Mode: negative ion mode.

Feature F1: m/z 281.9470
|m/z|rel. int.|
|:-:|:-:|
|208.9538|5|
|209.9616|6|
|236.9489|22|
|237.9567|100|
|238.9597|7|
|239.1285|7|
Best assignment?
Likely inorganic or metal-containing ion. (p = 0.80). CE 35.

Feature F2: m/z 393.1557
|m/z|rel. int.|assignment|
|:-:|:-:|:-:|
|171.0968|26||
|177.0563|100|C10H9O3-|
|178.0600|5||
|195.0686|9||
|215.0908|13||
Best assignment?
Best ion formula, uncertain: C20H25O8-. (p = 0.79). CE 35.

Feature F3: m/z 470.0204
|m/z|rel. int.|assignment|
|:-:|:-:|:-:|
|196.8858|13||
|198.8650|26||
|267.0715|9||
|293.1372|10||
|345.1556|16||
|390.0534|8|C18H11F3N3O2S-|
|399.0743|11||
|403.1135|39||
|434.0430|100|C19H11F3N3O4S-|
|435.0496|38|C19H12F3N3O4S-•|
What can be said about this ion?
Best ion formula, uncertain: C19H12ClF3N3O4S-. (p = 0.56). CE 35.

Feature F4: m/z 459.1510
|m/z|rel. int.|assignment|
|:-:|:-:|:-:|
|175.0242|100|C6H7O6-|
|193.0350|11|C6H9O7-|
|283.1183|69|C14H19O6-|
|345.1550|67|C16H25O8-|
|346.1583|24||
|368.1403|39||
|369.1419|20||
|399.0742|18||
|400.0783|13||
|413.0846|54||
What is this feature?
Best ion formula, uncertain: C20H27O12-. (p = 0.57). CE 35.

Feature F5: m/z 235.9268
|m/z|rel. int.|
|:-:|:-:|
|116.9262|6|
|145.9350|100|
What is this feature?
Likely inorganic or metal-containing ion. (p = 0.65). CE 35.

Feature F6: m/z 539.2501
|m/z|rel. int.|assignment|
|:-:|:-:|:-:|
|345.2073|15|C21H29O4-|
|364.1798|60||
|396.7873|29||
|399.2175|22|C24H31O5-|
|421.2228|21|C23H33O7-|
|459.2383|14|C26H35O7-|
|471.1856|14|C22H31O11-|
|479.2309|15||
|521.2387|100|C27H37O10-|
|522.2416|16||
What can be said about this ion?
Best ion formula, uncertain: C27H39O11-. (p = 0.57). CE 35.

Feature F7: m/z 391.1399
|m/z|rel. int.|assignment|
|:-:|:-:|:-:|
|113.0342|30||
|131.0463|5||
|171.0969|7||
|175.0405|100|C10H7O3-|
|176.0439|4||
|193.0527|5||
|215.0909|9||
Best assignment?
Best ion formula, uncertain: C20H23O8-. (p = 0.59). CE 35.

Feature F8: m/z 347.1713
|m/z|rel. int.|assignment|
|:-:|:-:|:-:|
|113.0241|66|C5H5O3-|
|155.0710|25|C8H11O3-|
|157.0139|32|C6H5O5-|
|255.1600|89|C14H23O4-|
|273.1705|100|C14H25O5-|
|287.1506|39|C14H23O6-|
|290.0245|78||
|291.0550|25||
|329.1608|71|C16H25O7-|
|329.1957|48||
Annotation?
Best ion formula, uncertain: C16H27O8-. (p = 0.80). CE 35.
